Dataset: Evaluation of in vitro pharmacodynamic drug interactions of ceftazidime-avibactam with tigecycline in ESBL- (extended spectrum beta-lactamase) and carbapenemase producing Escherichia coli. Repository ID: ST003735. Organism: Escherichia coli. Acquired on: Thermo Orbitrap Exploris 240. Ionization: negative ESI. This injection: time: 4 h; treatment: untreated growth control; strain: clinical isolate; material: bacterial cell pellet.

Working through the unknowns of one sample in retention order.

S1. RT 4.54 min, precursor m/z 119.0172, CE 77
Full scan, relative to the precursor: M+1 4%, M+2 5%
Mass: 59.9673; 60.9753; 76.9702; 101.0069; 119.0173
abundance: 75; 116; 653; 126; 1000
label: -; CHOS- (loss of C3H6O); CHO2S- (loss of C3H6); C4H5OS- (loss of H2O); C4H7O2S- precursor
-> Ion formula probably C4H7O2S-. Estimated probability 0.51.

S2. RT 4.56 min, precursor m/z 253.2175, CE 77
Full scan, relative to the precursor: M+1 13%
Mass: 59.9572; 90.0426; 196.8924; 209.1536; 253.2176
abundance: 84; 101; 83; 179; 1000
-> Ion formula C16H29O2-; adduct and structure open. May be an in-source fragment.

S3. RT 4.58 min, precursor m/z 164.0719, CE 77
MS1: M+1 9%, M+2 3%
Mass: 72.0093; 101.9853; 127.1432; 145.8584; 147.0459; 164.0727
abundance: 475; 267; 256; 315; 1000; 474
label: C2H2NO2- (loss of C7H8); -; -; -; C9H7O2- (loss of NH3); C9H10NO2- precursor
-> Tentatively Phenylalanine, NC(Cc1ccccc1)C(=O)O or a related isomer (C9H11NO2, [M-H]-). Estimated probability 0.52.
Candidates for C9H11NO2 [M-H]-, with the chance of each: Phenylalanine, NC(Cc1ccccc1)C(=O)O 0.48; none of these 0.52

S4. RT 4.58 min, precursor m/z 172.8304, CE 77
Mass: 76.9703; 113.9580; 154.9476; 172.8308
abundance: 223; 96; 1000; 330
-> Reads as inorganic or metal-containing ion. Estimated probability 0.80. The spectrum may be mixed.

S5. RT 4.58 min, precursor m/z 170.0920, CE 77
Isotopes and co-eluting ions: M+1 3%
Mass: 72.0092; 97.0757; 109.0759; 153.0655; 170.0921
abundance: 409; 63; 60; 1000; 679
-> Losses from the precursor: NH3 to 153.0655.

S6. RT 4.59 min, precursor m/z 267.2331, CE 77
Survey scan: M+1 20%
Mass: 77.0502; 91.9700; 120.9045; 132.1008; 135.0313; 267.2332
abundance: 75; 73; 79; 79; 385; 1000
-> Ion formula probably C17H31O2-.

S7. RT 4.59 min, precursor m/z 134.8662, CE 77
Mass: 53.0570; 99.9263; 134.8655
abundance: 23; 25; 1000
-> Reads as inorganic or metal-containing ion. This scan alone may not settle the call. Estimated probability 0.78.

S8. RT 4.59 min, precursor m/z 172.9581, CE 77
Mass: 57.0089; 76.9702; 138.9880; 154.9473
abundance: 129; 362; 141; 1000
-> Reads as inorganic or metal-containing ion. Estimated probability 0.65. The spectrum may be mixed.
